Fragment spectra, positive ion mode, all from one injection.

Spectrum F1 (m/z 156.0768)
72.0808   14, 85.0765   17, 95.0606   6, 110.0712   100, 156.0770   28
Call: Likely histidine, NC(Cc1c[nH]cn1)C(=O)O (C6H9N3O2, [M+H]+). (p = 0.87). RT 57 s. Energy setting: 30.
Peak formulas, by exact mass: 72.0808 C4H10N+ | 85.0765 C4H9N2+ | 95.0606 C5H7N2+ | 110.0712 C5H8N3+ histidine immonium | 156.0770 C6H10N3O2+ precursor
Ranked candidates for C6H9N3O2 [M+H]+: histidine, NC(Cc1c[nH]cn1)C(=O)O, p=0.87 | not listed, p=0.13

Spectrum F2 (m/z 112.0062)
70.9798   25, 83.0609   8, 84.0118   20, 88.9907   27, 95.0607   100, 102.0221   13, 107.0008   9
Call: Reads as calcium adduct ion (CaC3H6NO+). (p = 0.60) The spectrum may be mixed. RT 59 s. Energy setting: 30.

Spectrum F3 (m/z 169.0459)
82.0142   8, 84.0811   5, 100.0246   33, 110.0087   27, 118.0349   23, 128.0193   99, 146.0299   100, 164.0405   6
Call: Reads as magnesium adduct ion (MgC5H9N2O3+). (p = 0.91). RT 54 s. Energy setting: 30.

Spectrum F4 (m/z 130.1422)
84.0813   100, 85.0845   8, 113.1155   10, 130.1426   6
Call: Composition C7H17N2+; not identified further. Likely class: Organonitrogen compounds. The selected precursor is its M+1 isotope peak. (p = 0.98) The spectrum may be mixed. RT 50 s. Energy setting: 30.

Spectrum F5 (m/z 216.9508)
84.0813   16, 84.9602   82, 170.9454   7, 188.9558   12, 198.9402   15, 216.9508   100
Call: Reads as inorganic or metal-containing ion. (p = 0.80). RT 55 s. Energy setting: 30.

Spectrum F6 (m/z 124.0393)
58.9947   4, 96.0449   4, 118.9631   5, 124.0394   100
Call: Ion C6H6NO2+, likely [M+H]+ of C6H5NO2; structure open. RT 16 s. Energy setting: 30.

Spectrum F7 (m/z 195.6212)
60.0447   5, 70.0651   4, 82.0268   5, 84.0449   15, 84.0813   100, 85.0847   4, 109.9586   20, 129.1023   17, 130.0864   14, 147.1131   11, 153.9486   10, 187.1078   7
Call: No formula scored well. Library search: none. RT 58 s. Energy setting: 30.

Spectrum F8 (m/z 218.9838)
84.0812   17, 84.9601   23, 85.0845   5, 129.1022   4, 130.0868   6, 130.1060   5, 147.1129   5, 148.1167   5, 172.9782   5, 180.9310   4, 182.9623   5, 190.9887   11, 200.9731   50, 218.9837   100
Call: Ion formula probably C7H4N2NaO3S+. The call may need more than this one scan. (p = 0.69). RT 57 s. Energy setting: 30.
Peak formulas, by exact mass: 190.9887 C6H4N2NaO2S+ | 218.9837 C7H4N2NaO3S+ precursor

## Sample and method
Mass spectrometer: Thermo Q Exactive Orbitrap
Sample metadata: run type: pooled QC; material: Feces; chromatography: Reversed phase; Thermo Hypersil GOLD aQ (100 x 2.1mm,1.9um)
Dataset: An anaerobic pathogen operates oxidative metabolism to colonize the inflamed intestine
